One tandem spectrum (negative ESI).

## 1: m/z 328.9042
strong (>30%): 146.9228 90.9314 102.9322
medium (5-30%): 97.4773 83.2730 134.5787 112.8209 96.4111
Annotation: Reads as inorganic or metal-containing ion. A better scan would help confirm this. Estimated probability 0.78. RT 4.0 min. CE 25.

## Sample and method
Organism or sample type: Homo sapiens
Acquired on: Thermo Q Exactive Orbitrap
Sample: a blank or control run
Study design: Targeted lipidomics of RCC4 clear cell renal carcinoma cells comparing STBD1 knockdown with control shRNA cells. The study asks how STBD1 affects lipid composition and lipid droplet metabolism. Runs were acquired in positive and negative ion mode, with pooled QC runs.
Medium: DMEM with 10% fetal bovine serum
Genotype: control shRNA (shNC)
Strain: RCC4
Extract: methanol-chloroform lipid extraction
Material: renal cancer cells
Method: negative ion mode
Dataset: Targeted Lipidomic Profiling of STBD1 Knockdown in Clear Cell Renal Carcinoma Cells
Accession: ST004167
